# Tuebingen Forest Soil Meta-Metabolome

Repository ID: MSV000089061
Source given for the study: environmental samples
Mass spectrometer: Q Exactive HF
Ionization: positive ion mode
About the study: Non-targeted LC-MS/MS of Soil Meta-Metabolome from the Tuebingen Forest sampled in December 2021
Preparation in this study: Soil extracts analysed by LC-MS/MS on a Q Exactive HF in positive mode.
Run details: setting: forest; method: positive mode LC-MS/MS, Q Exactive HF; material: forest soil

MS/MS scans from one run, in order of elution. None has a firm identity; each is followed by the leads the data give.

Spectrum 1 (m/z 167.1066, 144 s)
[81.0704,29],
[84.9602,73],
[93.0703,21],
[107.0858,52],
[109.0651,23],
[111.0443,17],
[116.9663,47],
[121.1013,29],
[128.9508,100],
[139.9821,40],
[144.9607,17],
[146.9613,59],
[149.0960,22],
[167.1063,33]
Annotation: C10H15O2+; most likely C10H14O2 as [M+H]+. No structure assigned. Much of the strong signal is not assigned to this ion.

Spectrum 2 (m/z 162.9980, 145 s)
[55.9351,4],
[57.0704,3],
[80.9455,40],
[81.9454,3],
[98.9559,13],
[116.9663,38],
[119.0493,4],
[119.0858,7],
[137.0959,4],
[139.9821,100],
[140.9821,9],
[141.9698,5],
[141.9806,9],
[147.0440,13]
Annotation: Reads as inorganic or metal-containing ion.

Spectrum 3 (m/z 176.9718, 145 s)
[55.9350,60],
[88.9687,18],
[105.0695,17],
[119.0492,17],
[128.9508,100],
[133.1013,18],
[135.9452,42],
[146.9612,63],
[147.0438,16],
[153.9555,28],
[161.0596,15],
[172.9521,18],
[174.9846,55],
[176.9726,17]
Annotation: Probably not a sample metabolite as such: iron adduct ion, FeC4H6N2ONa+.

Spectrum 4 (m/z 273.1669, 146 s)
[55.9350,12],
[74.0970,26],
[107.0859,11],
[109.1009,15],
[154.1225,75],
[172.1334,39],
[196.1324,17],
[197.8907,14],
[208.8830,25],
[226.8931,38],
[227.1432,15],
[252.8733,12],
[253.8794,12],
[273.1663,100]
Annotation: Ion formula C12H26NaO5+; adduct and structure open. This ion alone may not settle the call. Much of the strong signal is not assigned to this ion.

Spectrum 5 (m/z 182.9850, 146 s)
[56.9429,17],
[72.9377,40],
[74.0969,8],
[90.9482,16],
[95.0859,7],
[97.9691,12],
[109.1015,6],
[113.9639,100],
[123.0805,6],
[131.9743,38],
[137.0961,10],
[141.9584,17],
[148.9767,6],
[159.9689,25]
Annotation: Reads as inorganic or metal-containing ion.

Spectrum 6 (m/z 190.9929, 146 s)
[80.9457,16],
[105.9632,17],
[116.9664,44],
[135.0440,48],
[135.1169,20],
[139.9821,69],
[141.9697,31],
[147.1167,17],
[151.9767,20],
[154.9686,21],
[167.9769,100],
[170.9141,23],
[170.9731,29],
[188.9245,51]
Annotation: Reads as inorganic or metal-containing ion. This scan alone may not settle the call.

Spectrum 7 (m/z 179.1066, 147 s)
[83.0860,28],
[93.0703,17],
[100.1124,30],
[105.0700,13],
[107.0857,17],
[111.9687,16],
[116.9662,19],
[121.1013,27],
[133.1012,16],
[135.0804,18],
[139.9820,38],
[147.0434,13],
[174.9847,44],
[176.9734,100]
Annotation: Ion formula C11H15O2+; adduct and structure open. Much of the strong signal is not assigned to this ion.

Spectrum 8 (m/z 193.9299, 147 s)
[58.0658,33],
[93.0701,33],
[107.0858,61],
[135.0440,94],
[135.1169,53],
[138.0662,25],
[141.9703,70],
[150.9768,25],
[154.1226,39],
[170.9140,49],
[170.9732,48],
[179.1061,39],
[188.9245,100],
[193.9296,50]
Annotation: Reads as inorganic or metal-containing ion. This scan alone may not settle the call.
